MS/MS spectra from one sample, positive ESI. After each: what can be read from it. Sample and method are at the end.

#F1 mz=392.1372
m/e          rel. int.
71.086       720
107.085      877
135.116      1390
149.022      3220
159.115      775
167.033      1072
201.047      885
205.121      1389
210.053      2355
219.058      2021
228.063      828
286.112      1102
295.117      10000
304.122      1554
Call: Low-mass fragments fit 71.086 C5H11+. Candidate ion formulas, none certain: C18H23N3O5P+ (score 0.08, explains 70%). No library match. Collision energy 15.

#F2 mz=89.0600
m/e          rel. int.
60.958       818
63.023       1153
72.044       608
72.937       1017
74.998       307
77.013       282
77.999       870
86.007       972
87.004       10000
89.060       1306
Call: Ion formula probably C4H9O2+. Possibly formed in the source. Much of the strong signal is not assigned to this ion. Collision energy 20.

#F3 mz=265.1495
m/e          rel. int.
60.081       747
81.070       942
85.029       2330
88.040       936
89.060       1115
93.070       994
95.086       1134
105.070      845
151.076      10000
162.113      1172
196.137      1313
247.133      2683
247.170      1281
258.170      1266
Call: Low-mass fragments fit 162.113 C7H16NO3+, 88.040 C3H6NO2+, 60.081 C3H10N+. No formula scored well. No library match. Collision energy 20.

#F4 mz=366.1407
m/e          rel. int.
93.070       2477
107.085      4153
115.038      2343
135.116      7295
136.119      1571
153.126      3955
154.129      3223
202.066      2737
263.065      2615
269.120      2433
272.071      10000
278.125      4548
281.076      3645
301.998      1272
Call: Low-mass fragments fit 93.070 C7H9+. No formula scored well. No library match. Collision energy 10.

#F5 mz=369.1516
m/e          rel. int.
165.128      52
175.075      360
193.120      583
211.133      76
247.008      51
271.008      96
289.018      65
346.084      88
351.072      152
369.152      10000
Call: Ion formula probably C16H26NaO8+. Collision energy 10.
Assigned peaks: 165.128 C11H17O+; 175.075 C11H11O2+; 193.120 C10H18NaO2+; 211.133 C12H19O3+; 369.152 precursor

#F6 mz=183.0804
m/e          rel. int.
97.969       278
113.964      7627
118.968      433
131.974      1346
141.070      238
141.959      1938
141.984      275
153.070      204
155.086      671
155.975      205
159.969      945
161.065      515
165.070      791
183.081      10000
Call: Ion formula probably C13H11O+. Possibly formed in the source. Much of the strong signal is not assigned to this ion. Collision energy 20.

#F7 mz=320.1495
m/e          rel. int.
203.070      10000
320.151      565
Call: Ion formula probably C17H22NO5+. A better scan would help confirm this. Collision energy 20.
Assigned peaks: 203.070 C12H11O3+; 320.151 precursor

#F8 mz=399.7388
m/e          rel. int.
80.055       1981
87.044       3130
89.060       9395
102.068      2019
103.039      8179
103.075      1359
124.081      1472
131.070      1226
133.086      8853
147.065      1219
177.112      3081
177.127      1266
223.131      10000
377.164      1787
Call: Low-mass fragments fit 147.065 C6H11O4+, 133.086 C6H13O3+, 131.070 C6H11O3+, 103.075 C5H11O2+, 103.039 C4H7O3+, 89.060 C4H9O2+, 87.044 C4H7O2+. No formula scored well. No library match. Collision energy 25.

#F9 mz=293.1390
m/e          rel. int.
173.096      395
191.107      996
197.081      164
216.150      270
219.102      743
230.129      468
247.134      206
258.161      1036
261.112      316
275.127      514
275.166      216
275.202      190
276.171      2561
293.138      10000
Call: Ion formula probably C16H21O5+. Collision energy 10.

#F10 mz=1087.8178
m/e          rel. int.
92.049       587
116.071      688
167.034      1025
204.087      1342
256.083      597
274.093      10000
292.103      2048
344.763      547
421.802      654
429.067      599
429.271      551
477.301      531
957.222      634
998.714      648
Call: Low-mass fragments fit 116.071 C5H10NO2+, 92.049 C6H6N+. No formula scored well. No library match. Collision energy 20.

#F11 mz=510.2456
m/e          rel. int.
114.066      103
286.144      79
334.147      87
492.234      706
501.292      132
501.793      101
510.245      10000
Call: Losses from the precursor: H2O to 492.234. Low-mass fragments fit 114.066 C4H8N3O+. No formula scored well. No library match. Collision energy 10.

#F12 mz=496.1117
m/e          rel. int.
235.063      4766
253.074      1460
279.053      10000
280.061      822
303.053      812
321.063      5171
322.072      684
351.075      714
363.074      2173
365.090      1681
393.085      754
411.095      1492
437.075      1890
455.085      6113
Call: Candidate ion formulas, none certain: C25H19N3NaO7+ (score 0.10, explains 94%). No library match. Collision energy 20.

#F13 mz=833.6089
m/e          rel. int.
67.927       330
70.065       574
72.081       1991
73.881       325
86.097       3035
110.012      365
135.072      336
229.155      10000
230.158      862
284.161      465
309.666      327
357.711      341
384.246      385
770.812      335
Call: Low-mass fragments fit 86.097 C5H12N+, 72.081 C4H10N+, 70.065 C4H8N+. No formula scored well. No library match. Collision energy 20.

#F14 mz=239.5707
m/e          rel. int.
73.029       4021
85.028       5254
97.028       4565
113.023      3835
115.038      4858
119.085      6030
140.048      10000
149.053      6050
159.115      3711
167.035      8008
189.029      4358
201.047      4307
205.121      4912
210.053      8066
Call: No formula scored well. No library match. Collision energy 10.

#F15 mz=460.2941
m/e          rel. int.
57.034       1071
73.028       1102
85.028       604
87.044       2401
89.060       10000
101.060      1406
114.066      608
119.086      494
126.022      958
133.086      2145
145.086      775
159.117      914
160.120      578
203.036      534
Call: Low-mass fragments fit 159.117 C12H15+, 145.086 C7H13O3+, 133.086 C6H13O3+, 114.066 C4H8N3O+, 101.060 C5H9O2+, 89.060 C4H9O2+, 87.044 C4H7O2+, 85.028 C4H5O2+, 73.028 C3H5O2+, 57.034 C3H5O+. No formula scored well. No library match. Collision energy 60.

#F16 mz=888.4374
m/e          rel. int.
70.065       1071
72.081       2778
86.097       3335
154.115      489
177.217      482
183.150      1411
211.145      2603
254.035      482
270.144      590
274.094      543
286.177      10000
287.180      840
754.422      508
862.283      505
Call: Low-mass fragments fit 86.097 C5H12N+, 72.081 C4H10N+, 70.065 C4H8N+. No formula scored well. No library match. Collision energy 25.

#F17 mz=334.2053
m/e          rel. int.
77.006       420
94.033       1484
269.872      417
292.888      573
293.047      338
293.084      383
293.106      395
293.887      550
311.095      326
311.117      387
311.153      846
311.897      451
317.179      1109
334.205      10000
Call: Losses from the precursor: NH3 to 317.179. No formula scored well. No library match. Collision energy 10.

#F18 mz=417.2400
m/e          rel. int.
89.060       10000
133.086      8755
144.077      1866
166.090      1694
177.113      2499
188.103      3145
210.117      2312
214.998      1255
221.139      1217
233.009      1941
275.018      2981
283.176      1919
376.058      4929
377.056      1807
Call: Low-mass fragments fit 144.077 C5H10N3O2+, 133.086 C6H13O3+, 89.060 C4H9O2+. No formula scored well. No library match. Collision energy 20.

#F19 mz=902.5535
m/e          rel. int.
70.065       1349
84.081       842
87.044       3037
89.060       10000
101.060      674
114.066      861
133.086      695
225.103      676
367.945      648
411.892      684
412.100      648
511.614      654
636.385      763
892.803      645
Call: Low-mass fragments fit 133.086 C6H13O3+, 114.066 C4H8N3O+, 101.060 C5H9O2+, 89.060 C4H9O2+, 87.044 C4H7O2+, 84.081 C5H10N+, 70.065 C4H8N+. No formula scored well. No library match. Collision energy 50.

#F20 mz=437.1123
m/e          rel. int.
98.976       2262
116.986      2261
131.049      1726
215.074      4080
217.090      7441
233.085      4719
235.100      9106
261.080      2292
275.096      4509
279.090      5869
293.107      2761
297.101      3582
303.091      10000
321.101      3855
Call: Reads as metal adduct ion. Collision energy 40.

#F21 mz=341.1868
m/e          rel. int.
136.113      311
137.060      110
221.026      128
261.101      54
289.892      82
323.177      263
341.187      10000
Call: Losses from the precursor: H2O to 323.177. Low-mass fragments fit 136.113 C9H14N+. No formula scored well. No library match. Collision energy 25.

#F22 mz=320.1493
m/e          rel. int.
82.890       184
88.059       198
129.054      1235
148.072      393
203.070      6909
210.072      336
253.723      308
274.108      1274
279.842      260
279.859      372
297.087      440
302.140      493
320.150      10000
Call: Ion formula probably C17H22NO5+. Collision energy 10.
Assigned peaks: 129.054 C6H9O3+; 203.070 C12H11O3+; 274.108 C15H16NO4+ (C2H6O lost); 302.140 C17H20NO4+ (H2O lost); 320.150 precursor

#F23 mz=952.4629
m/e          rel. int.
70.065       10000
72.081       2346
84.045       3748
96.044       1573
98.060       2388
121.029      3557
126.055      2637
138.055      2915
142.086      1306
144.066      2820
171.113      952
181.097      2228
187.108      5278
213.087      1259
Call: Low-mass fragments fit 171.113 C8H15N2O2+, 144.066 C6H10NO3+, 142.086 C7H12NO2+, 138.055 C7H8NO2+, 126.055 C6H8NO2+, 98.060 C5H8NO+, 96.044 C5H6NO+, 84.045 C4H6NO+, 72.081 C4H10N+, 70.065 C4H8N+. No formula scored well. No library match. Collision energy 60.

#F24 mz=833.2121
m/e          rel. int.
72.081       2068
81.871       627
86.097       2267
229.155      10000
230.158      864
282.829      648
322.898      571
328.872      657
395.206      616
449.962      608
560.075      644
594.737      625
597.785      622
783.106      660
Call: Low-mass fragments fit 86.097 C5H12N+, 72.081 C4H10N+. No formula scored well. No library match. Collision energy 20.

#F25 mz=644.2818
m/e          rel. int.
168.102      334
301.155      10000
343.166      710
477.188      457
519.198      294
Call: Candidate ion formulas, none certain: C32H42N3O11+ (score 0.23, explains 100%). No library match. Collision energy 20.

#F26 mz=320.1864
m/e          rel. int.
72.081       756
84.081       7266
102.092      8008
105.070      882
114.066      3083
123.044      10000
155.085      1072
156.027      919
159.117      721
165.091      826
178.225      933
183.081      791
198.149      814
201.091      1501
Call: Ion formula probably C18H26NO4+. Collision energy 40.
Assigned peaks: 72.081 C4H10N+; 84.081 C5H10N+; 102.092 C5H12NO+; 105.070 C8H9+; 123.044 C7H7O2+; 155.085 C12H11+; 159.117 C12H15+; 165.091 C10H13O2+; 198.149 C11H20NO2+; 201.091 C13H13O2+

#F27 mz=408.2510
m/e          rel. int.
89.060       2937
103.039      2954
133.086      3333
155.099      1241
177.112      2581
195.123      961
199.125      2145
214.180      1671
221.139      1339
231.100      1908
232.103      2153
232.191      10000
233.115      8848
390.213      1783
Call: Low-mass fragments fit 133.086 C6H13O3+, 103.039 C4H7O3+, 89.060 C4H9O2+. No formula scored well. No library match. Collision energy 20.

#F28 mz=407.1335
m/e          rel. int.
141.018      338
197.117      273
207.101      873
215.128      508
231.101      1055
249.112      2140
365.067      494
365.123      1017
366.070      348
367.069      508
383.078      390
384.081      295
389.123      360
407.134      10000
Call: Ion formula probably C20H23O9+. Collision energy 10.
Ranked candidates for C20H22O9 [M+H]+: C=C1Oc2cc(OC3OC(C(=O)O)C(O)C(O)C3O)c(O)cc2C2=C1CCCC2 (0.13); not listed (0.87)
Assigned peaks: 141.018 C6H5O4+; 197.117 C11H17O3+; 207.101 C12H15O3+; 231.101 C14H15O3+; 249.112 C14H17O4+; 365.123 C18H21O8+ (C2H2O lost); 389.123 C20H21O8+ (H2O lost); 407.134 precursor

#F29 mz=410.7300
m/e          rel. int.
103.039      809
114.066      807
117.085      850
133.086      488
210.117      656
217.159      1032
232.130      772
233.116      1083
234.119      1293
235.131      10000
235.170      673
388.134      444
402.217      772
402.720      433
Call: Low-mass fragments fit 114.066 C4H8N3O+, 103.039 C4H7O3+. No formula scored well. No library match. Collision energy 15.

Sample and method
Source given for the study: Homo sapiens
Project: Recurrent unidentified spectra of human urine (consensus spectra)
